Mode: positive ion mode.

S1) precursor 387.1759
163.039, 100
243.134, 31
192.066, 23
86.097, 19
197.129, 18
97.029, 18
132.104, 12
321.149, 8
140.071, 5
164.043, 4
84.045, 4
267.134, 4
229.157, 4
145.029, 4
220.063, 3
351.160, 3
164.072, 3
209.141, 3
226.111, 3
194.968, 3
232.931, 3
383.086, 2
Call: Ion formula probably C15H28N2NaO8+. This scan alone may not settle the call. Confidence 0.71. RT 1.4 min.
Peaks: 86.097 = C5H12N+; 97.029 = C5H5O2+; 140.071 = C7H10NO2+; 163.039 = C9H7O3+; 192.066 = C10H10NO3+

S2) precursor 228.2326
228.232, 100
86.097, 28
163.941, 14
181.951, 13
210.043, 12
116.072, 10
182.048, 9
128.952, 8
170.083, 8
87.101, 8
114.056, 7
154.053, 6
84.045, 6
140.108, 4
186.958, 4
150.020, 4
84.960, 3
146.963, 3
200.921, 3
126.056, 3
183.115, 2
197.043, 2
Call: Ion formula probably C14H30NO+. This scan alone may not settle the call. RT 1.5 min.

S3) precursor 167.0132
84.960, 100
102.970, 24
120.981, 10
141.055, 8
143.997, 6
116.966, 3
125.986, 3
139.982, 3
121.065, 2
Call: Likely inorganic or metal-containing ion. Confidence 0.80. RT 1.5 min.

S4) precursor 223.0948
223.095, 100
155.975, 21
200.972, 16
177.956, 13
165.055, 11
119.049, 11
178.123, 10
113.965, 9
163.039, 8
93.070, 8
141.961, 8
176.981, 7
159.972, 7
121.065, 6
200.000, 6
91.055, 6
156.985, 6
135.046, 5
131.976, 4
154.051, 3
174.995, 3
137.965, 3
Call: Ion formula probably C10H16NaO4+. This scan alone may not settle the call. RT 1.5 min.

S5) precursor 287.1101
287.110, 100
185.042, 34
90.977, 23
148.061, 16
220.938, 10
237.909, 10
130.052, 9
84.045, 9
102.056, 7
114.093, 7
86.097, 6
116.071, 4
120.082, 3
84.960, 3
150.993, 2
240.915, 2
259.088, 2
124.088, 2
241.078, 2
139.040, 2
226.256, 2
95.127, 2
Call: By mass alone: 86.097 C5H12N+. RT 1.5 min.

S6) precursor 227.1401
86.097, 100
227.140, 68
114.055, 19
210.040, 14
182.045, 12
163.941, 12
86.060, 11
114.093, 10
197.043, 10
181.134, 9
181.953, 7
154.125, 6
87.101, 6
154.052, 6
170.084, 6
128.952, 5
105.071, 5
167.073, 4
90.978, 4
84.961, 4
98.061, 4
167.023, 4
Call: Ion formula probably C11H19N2O3+. This scan alone may not settle the call. Confidence 0.71. RT 1.5 min.
Peaks: 86.060 = C4H8NO+; 86.097 = C5H12N+; 114.055 = C5H8NO2+; 181.134 = C10H17N2O+ (CH2O2 lost); 227.140 = C11H19N2O3+ precursor

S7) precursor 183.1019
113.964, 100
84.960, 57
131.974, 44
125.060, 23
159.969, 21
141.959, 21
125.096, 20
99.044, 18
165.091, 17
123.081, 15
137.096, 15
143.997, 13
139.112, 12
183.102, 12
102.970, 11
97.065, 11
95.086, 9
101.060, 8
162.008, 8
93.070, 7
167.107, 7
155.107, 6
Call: Ion formula probably C10H15O3+. This scan alone may not settle the call. Much of the strong signal is not assigned to this ion. RT 1.5 min.

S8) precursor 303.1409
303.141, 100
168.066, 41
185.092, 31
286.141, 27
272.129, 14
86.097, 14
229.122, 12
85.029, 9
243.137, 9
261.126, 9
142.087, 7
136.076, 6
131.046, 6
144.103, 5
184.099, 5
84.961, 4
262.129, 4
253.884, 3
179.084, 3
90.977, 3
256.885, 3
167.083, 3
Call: By mass alone: 86.097 C5H12N+, 85.029 C4H5O2+. RT 1.5 min.

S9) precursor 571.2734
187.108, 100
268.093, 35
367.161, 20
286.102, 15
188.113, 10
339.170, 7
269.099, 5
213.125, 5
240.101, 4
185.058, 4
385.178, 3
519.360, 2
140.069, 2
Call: Ion C24H39N6O10+, likely [M+H]+ of C24H38N6O10; structure open. Confidence 0.83. RT 1.5 min.
Peaks: 187.108 = C8H15N2O3+; 268.093 = C11H14N3O5+; 286.102 = C11H16N3O6+

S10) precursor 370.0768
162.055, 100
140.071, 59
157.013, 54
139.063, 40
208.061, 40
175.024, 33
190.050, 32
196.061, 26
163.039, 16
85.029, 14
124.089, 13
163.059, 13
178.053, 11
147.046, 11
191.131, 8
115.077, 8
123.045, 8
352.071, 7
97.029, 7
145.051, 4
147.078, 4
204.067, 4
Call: Ion formula probably C15H16NO10+. This scan alone may not settle the call. Confidence 0.88. RT 1.5 min.
Peaks: 85.029 = C4H5O2+; 97.029 = C5H5O2+; 139.063 = C7H9NO2+•; 140.071 = C7H10NO2+; 157.013 = C6H5O5+; 162.055 = C9H8NO2+; 163.039 = C9H7O3+; 175.024 = C6H7O6+; 190.050 = C10H8NO3+; 196.061 = C9H10NO4+; 208.061 = C10H10NO4+

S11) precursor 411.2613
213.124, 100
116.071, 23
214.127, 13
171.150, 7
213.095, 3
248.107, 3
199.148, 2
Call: [M+H]+ of C20H34N4O5; probably CC(C)C(N)C(=O)NC(C(=O)N1CCCC1C(=O)N1CCCC1C(=O)O)C(C)C or a near isomer. Class: Polypeptides. Confidence 0.78. RT 1.5 min.
Possible structures for C20H34N4O5 [M+H]+ (probability): CC(C)C(N)C(=O)NC(C(=O)N1CCCC1C(=O)N1CCCC1C(=O)O)C(C)C: 78%; other: 22%
Peaks: 116.071 = C5H10NO2+; 171.150 = C9H19N2O+; 213.124 = C10H17N2O3+

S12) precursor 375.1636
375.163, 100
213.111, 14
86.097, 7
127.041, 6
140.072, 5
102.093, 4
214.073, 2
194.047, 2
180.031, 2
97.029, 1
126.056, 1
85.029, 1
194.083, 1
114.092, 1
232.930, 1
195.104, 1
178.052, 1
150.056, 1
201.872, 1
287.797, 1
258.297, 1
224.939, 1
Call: Precursor loses C6H10O5 to 213.111. By mass alone: 126.056 C6H8NO2+, 114.092 C6H12NO+, 97.029 C5H5O2+, 86.097 C5H12N+, 85.029 C4H5O2+. RT 1.5 min.

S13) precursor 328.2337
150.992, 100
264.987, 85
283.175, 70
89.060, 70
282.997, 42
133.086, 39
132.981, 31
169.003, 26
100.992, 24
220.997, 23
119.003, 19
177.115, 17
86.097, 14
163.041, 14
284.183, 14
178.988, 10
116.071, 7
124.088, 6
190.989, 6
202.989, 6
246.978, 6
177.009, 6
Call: Ion C14H34NO7+, likely [M+NH4]+ of C14H30O7; structure open. Much of the strong signal is not assigned to this ion. RT 1.5 min.

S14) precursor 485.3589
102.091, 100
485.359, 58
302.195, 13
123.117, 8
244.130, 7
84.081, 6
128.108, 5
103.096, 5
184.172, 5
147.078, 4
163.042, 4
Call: Likely CC1(C)CC(OC(=O)CCC(=O)OC2CC(C)(C)N(CCO)C(C)(C)C2)CC(C)(C)N1CCO (C26H48N2O6, [M+H]+). Class: Piperidines. Confidence 0.71. RT 1.6 min.
Possible structures for C26H48N2O6 [M+H]+ (probability): CC1(C)CC(OC(=O)CCC(=O)OC2CC(C)(C)N(CCO)C(C)(C)C2)CC(C)(C)N1CCO: 71%; CCON1C(C)(C)CC(OC(=O)CCC(=O)OC2CC(C)(C)N(OCC)C(C)(C)C2)CC1(C)C: 4%; other: 25%
Peaks: 84.081 = C5H10N+ tetrahydropyridinium (piperidine type); 102.091 = C5H12NO+; 123.117 = C9H15+; 302.195 = C15H28NO5+ (*OC(=O)CCC(=O)OC1CC(C)(C)N(CCO)C(C)(C)C1); 485.359 = C26H49N2O6+ precursor

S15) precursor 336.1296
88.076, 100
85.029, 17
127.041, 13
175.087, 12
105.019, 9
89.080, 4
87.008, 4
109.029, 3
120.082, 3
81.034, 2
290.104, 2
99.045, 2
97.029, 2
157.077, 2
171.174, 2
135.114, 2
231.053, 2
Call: Ion formula probably C13H22NO9+. Confidence 0.68. RT 1.6 min.
Peaks: 85.029 = C4H5O2+; 88.076 = C4H10NO+; 105.019 = C3H5O4+

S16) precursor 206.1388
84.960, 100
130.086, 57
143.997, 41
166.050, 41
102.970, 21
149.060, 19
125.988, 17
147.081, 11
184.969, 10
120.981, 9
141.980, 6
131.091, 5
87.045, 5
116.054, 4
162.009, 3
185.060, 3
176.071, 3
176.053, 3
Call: Ion formula probably C9H20NO4+. This spectrum alone may not be enough to confirm it. Much of the strong signal is not assigned to this ion. RT 1.6 min.

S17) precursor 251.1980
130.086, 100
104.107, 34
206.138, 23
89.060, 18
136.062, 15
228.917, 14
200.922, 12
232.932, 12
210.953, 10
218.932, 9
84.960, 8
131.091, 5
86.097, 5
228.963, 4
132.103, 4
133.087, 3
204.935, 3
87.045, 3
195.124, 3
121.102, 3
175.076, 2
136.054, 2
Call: By mass alone: 104.107 C5H14NO+, 89.060 C4H9O2+. RT 1.6 min.

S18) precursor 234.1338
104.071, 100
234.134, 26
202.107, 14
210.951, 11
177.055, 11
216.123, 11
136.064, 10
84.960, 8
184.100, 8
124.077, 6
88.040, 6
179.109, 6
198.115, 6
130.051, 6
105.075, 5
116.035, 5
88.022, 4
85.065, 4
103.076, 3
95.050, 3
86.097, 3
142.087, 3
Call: Ion formula probably C10H20NO5+. This scan alone may not settle the call. Confidence 0.73. RT 1.6 min.
Possible structures for C10H19NO5 [M+H]+ (probability): Methyl pantothenate, COC(=O)CCNC(=O)C(O)C(C)(C)CO: 27%; Hopantenic acid, CC(C)(CO)C(O)C(=O)NCCCC(=O)O: 7%; other: 66%
Peaks: 88.040 = C3H6NO2+; 104.071 = C4H10NO2+; 202.107 = C9H16NO4+ (CH4O lost); 216.123 = C10H18NO4+ (H2O lost); 234.134 = C10H20NO5+ precursor

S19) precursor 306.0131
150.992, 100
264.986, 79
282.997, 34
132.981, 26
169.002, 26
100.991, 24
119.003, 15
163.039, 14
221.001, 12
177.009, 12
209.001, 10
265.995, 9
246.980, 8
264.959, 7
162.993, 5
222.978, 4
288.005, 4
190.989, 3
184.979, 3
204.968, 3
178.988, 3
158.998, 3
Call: Reads as iron adduct ion (FeC6H15N2O7Na+). Confidence 0.83. RT 1.6 min.

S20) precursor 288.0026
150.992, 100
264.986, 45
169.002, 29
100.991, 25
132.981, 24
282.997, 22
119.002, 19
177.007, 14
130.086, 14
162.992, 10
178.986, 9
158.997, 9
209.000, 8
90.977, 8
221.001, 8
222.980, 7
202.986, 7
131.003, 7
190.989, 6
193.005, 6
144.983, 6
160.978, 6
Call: Reads as calcium adduct ion (CaC9H9N2O5Na+). Confidence 0.73. RT 1.6 min.

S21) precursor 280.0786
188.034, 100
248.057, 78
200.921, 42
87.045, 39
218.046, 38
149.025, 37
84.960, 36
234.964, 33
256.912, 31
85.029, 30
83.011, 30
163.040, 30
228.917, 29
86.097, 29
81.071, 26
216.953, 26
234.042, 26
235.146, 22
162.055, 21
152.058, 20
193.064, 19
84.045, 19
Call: By mass alone: 87.045 C4H7O2+, 86.097 C5H12N+, 85.029 C4H5O2+, 84.045 C4H6NO+, 81.071 C6H9+. RT 1.6 min.

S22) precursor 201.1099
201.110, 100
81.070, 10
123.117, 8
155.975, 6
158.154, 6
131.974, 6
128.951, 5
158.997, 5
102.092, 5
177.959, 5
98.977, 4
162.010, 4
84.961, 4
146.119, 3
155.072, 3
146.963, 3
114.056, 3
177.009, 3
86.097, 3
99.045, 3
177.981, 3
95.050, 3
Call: No annotation. RT 1.6 min.

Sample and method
Organism or sample type: Zea mays with Bacillus subtilis
Acquired on: Q-Exactive
Study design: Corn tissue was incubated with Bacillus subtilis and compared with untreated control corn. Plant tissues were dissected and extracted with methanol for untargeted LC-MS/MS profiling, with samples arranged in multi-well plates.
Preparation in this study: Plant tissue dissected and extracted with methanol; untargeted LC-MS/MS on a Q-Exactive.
Sample metadata: extract: methanol; material: corn plant tissue; treatment: Bacillus subtilis inoculation
Study: Corn-Bacillus Interaction V
Tags: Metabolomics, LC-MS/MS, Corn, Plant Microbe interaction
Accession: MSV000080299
